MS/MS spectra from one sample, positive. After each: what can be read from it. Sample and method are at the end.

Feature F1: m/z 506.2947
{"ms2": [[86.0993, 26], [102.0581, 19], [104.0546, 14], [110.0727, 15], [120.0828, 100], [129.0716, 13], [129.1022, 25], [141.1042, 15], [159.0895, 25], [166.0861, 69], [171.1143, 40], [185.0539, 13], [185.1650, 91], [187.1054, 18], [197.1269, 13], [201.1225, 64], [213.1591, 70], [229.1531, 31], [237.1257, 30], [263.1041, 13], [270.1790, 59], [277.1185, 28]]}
C25H40N5O6+; most likely C25H39N5O6 as [M+H]+. No structure assigned. Class: Polypeptides. RT = 3.6 min.
Assigned peaks: 277.1185 C14H17N2O4+ | 270.1790 C13H24N3O3+ | 263.1041 C16H13N3O+• | 229.1531 C11H21N2O3+ | 213.1591 C11H21N2O2+ | 201.1225 C9H17N2O3+ | 185.1650 C10H21N2O+ | 185.0539 C5H7N5O3+• | 166.0861 C9H12NO2+ | 129.1022 C6H13N2O+

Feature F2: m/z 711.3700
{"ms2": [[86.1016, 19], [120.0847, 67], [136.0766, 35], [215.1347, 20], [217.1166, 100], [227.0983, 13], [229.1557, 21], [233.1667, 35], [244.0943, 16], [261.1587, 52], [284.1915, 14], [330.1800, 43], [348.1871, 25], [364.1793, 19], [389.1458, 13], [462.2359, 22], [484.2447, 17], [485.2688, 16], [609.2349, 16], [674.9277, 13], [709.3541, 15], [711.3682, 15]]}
C36H51N6O9+; most likely C36H50N6O9 as [M+H]+. No structure assigned. Class: Polypeptides. A better scan would help confirm this. RT = 4.1 min.
Assigned peaks: 711.3682 precursor | 364.1793 C25H22N3+ | 348.1871 C13H26N5O6+ | 330.1800 C18H24N3O3+ | 284.1915 C9H26N5O5+ | 261.1587 C15H21N2O2+ | 229.1557 C14H19N3+• | 227.0983 C5H15N4O6+

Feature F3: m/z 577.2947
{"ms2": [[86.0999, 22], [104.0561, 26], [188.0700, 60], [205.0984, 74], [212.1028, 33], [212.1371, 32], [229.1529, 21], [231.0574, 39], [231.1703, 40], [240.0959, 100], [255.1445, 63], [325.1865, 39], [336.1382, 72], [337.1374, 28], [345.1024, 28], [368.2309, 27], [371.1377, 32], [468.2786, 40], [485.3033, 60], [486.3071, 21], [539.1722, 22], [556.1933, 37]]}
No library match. No confident formula. RT = 3.8 min

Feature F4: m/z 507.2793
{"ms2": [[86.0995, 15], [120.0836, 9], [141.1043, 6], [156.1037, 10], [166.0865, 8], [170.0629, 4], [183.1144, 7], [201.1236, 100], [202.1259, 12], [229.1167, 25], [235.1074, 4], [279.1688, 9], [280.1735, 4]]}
C25H39N4O7+; most likely C25H38N4O7 as [M+H]+. No structure assigned. A better scan would help confirm this. RT = 4.2 min.
Structure candidates for C25H38N4O7 [M+H]+, most likely first: CC(C)CC(NC(=O)C(NC(=O)C(N)CCC(=O)O)C(C)C)C(=O)NC(Cc1ccccc1)C(=O)O 17% | something else 83%
Assigned peaks: 279.1688 C15H23N2O3+ | 229.1167 C10H17N2O4+ | 201.1236 C9H17N2O3+ | 166.0865 C9H12NO2+

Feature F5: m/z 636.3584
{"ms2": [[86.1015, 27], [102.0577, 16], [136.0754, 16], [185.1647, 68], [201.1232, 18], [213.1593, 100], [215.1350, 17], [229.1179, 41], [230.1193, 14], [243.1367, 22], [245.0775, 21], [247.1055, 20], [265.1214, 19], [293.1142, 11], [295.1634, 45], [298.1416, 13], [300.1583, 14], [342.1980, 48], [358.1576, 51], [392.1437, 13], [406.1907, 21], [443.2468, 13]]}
Best ion formula, uncertain: C31H50N5O9+. RT = 3.9 min.
Structure candidates, most likely first: CCC(C)C(NC(=O)C(CCC(=O)O)NC(=O)C(N)C(C)C)C(=O)NC(CC(C)C)C(=O)NC(Cc1ccc(O)cc1)C(=O)O as [M+H]+ 7% | CC(C)CC(NC(=O)CCC(=O)O)C(=O)NC(CC(C)C)C(=O)NC(C(=O)NC(Cc1ccc(O)cc1)C(=O)C=O)C(C)C as [M+NH4]+ 4% | CC(C)CC(N)C(=O)NC(C(=O)NC(CCC(=O)O)C(=O)NC(Cc1ccc(O)cc1)C(=O)NC(CC(C)C)C(=O)O)C(C)C as [M+H]+ (in silico) 4% | CC(C)CC(NC(=O)C(N)CCC(=O)O)C(=O)NC(C(=O)NC(CC(C)C)C(=O)NC(Cc1ccc(O)cc1)C(=O)O)C(C)C as [M+H]+ (in silico) 3% | something else 82%
Assigned peaks: 443.2468 C20H35N4O7+ (loss of C11H15NO2) | 406.1907 C15H28N5O8+ | 392.1437 C18H22N3O7+ | 358.1576 C10H24N5O9+ | 342.1980 C11H28N5O7+ | 300.1583 C18H22NO3+ | 295.1634 C15H23N2O4+ | 293.1142 C17H15N3O2+• | 265.1214 C18H17O2+ | 245.0775 C9H13N2O6+ | 243.1367 C16H19O2+ | 229.1179 C10H17N2O4+ | 213.1593 C11H21N2O2+ | 201.1232 C9H17N2O3+ | 185.1647 C10H21N2O+ | 136.0754 C8H10NO+

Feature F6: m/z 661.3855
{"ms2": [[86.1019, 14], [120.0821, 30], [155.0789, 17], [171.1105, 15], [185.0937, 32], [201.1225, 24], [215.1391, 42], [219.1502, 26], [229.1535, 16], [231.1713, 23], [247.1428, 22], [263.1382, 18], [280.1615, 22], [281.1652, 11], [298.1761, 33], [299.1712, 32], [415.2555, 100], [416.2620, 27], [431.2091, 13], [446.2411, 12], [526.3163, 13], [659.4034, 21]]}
Best ion formula, uncertain: C33H53N6O8+. A better scan would help confirm this. RT = 4.0 min.
Assigned peaks: 416.2620 C21H38NO7+ | 299.1712 C13H23N4O4+ | 298.1761 C14H24N3O4+ | 281.1652 C18H21N2O+ | 280.1615 C9H22N5O5+ | 263.1382 C14H19N2O3+ | 247.1428 C14H19N2O2+ | 231.1713 C14H21N3+• | 229.1535 C11H21N2O3+ | 215.1391 C10H19N2O3+ | 201.1225 C9H17N2O3+ | 185.0937 C11H11N3+• | 155.0789 C5H9N5O+•

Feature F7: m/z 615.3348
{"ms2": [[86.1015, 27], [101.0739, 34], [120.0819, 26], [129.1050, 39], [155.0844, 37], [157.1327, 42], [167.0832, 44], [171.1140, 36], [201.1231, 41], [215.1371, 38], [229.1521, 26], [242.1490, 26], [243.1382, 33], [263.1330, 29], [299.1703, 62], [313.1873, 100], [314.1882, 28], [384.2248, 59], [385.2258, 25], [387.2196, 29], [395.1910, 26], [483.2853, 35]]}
Best ion formula, uncertain: C27H47N6O10+. A better scan would help confirm this. RT = 3.5 min.
Assigned peaks: 483.2853 C26H37N5O4+• | 313.1873 C14H25N4O4+ | 263.1330 C9H19N4O5+ | 243.1382 C16H19O2+ | 242.1490 C11H20N3O3+ | 201.1231 C9H17N2O3+ | 157.1327 C8H17N2O+ | 155.0844 C12H11+

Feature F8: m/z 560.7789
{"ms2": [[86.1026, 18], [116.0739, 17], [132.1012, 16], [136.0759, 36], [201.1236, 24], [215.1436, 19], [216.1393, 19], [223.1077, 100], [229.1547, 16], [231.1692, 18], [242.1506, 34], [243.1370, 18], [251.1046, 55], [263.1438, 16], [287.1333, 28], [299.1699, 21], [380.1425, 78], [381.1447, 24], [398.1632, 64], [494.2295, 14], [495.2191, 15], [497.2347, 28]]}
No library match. No confident formula. Small ions: 136.0759 C8H10NO+. Commonly read as 136.0759 (tyrosine immonium), though other structures fit. RT = 3.9 min

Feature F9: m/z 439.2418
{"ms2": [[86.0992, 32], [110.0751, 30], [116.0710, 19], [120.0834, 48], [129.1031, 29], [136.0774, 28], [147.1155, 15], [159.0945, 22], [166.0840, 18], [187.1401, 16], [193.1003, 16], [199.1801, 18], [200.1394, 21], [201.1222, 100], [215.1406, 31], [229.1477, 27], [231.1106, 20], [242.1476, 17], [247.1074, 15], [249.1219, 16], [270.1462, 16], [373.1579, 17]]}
Best ion formula, uncertain: C22H35N2O7+. A better scan would help confirm this. RT = 3.7 min

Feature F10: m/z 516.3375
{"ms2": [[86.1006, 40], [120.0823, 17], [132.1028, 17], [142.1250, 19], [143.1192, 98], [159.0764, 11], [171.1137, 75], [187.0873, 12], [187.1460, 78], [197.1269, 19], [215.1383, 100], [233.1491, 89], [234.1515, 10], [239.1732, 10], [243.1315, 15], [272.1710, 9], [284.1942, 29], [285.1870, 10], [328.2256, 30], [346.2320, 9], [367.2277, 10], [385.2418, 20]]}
Composition C24H46N5O7+; not identified further. A better scan would help confirm this. RT = 4.0 min

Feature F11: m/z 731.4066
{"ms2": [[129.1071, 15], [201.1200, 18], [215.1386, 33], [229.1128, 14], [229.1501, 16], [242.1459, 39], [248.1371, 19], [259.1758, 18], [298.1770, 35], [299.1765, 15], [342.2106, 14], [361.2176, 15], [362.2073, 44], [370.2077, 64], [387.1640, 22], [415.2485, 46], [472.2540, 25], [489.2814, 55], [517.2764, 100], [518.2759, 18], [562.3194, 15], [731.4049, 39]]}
C35H55N8O9+; most likely C35H54N8O9 as [M+H]+. No structure assigned. A better scan would help confirm this. RT = 4.0 min.
Assigned peaks: 731.4049 precursor | 361.2176 C14H29N6O5+ | 342.2106 C14H32NO8+ | 259.1758 C11H23N4O3+ | 242.1459 C6H20N5O5+ | 229.1128 C5H17N4O6+ | 215.1386 C10H19N2O3+

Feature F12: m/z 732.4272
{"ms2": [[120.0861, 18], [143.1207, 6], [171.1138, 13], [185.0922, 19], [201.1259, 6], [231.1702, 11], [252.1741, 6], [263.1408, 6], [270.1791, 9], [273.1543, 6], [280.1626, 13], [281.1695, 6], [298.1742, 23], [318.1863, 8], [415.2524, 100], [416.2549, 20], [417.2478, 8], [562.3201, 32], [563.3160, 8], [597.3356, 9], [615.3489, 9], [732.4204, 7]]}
C36H58N7O9+; most likely C36H57N7O9 as [M+H]+. No structure assigned. RT = 4.1 min.
Assigned peaks: 732.4204 precursor | 563.3160 C27H43N6O7+ (loss of C9H15NO2) | 318.1863 C11H24N7O4+ | 281.1695 C11H25N2O6+ | 273.1543 C11H21N4O4+ | 252.1741 C18H22N+ | 231.1702 C11H23N2O3+ | 185.0922 C8H13N2O3+

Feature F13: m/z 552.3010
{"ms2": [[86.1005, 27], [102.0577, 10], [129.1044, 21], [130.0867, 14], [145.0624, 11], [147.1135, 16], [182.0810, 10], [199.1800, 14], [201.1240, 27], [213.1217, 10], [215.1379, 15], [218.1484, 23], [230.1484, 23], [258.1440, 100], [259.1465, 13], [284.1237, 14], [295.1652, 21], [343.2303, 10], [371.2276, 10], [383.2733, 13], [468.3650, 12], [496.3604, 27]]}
Best ion formula, uncertain: C26H42N5O8+. RT = 3.6 min.
Assigned peaks: 371.2276 C17H31N4O5+ (loss of C9H11NO3) | 295.1652 C15H23N2O4+ | 284.1237 C12H18N3O5+ | 258.1440 C11H20N3O4+ | 230.1484 C10H20N3O3+ | 218.1484 C9H20N3O3+ | 215.1379 C10H19N2O3+ | 201.1240 C9H17N2O3+ | 199.1800 C11H23N2O+ | 182.0810 C9H12NO3+ | 145.0624 C8H7N3+• | 130.0867 C6H12NO2+

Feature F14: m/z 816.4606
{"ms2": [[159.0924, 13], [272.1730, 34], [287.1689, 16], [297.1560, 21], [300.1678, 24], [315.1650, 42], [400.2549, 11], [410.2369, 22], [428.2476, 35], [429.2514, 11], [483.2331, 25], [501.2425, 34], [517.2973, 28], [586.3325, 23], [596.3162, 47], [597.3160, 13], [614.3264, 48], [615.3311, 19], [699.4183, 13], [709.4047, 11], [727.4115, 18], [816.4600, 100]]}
Best ion formula, uncertain: C39H62N9O10+. RT = 4.1 min.
Assigned peaks: 816.4600 precursor | 727.4115 C36H55N8O8+ (loss of C3H7NO2) | 709.4047 C36H53N8O7+ (loss of C3H9NO3) | 699.4183 C35H55N8O7+ (loss of C4H7NO3) | 300.1678 C13H18N9+ | 287.1689 C10H21N7O3+•

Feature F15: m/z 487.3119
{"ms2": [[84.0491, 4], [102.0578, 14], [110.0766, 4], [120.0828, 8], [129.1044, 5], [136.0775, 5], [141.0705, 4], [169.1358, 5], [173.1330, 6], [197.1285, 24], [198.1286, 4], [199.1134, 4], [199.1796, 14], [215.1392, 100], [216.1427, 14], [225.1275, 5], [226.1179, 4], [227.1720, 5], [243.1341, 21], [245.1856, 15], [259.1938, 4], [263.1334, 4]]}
Best ion formula, uncertain: C23H43N4O7+. A better scan would help confirm this. RT = 3.9 min.
Assigned peaks: 245.1856 C12H25N2O3+ | 243.1341 C11H19N2O4+ | 225.1275 C16H17O+ | 215.1392 C10H19N2O3+ | 199.1796 C11H23N2O+ | 197.1285 C10H17N2O2+

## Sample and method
Sample origin: Homo sapiens
Mass spectrometer: maXis
Run details: material: sputum; extract: ethyl acetate and methanol; clinical group: cystic fibrosis; method: Bruker maXis Impact II, C18 reversed-phase LC-MS/MS
Data set: Longitudinal CF Sputum Samples
MassIVE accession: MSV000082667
